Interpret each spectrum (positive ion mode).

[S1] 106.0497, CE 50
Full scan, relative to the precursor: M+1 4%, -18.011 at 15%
large (> 20 %) | 60.0443 [C2H6NO+ (loss of CH2O2)]
medium (5–20 %) | 88.0397 [C3H6NO2+ (loss of H2O)] 42.0338 [C2H4N+ (loss of CH2O2 + H2O)]
small (≤ 5 %) | 106.0499 [precursor] 96.0245 70.0290 63.0065 59.0594
Interpretation: Likely SERINE, NC(CO)C(=O)O (C3H7NO3, [M+H]+). Likely class: Carboxylic acids and derivatives. Retention time: 10.5 min.
Possible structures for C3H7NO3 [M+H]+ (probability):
- SERINE, NC(CO)C(=O)O, p=0.72
- not listed, p=0.28

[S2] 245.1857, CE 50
large (> 20 %) | 70.0650 [C4H8N+]
medium (5–20 %) | 86.0963 [C5H12N+]
Interpretation: Ion C12H25N2O3+, likely [M+H]+ of C12H24N2O3; structure open. Likely class: Carboxylic acids and derivatives. The spectrum may be mixed. Retention time: 10.5 min.
Possible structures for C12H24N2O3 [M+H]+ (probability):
- Leucylleucine, CC(C)CC(N)C(=O)NC(CC(C)C)C(=O)O, p=0.13
- Isoleucylisoleucine, CCC(C)C(N)C(=O)NC(C(=O)O)C(C)CC, p=0.04
- H-Leu-Ile-OH, CCC(C)C(NC(=O)C(N)CC(C)C)C(=O)O, p=0.04
- not listed, p=0.79

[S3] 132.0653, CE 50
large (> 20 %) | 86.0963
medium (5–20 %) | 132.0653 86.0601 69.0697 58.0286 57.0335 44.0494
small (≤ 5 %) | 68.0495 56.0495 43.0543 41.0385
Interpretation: Ion formula C5H10NO3+; adduct and structure open. Much of the strong signal is not assigned to this ion. The spectrum may be mixed. Retention time: 10.5 min.

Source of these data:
MS platform: Thermo Orbitrap Exploris 240
Run type: pooled QC
This injection: material: Bacterial cells
Data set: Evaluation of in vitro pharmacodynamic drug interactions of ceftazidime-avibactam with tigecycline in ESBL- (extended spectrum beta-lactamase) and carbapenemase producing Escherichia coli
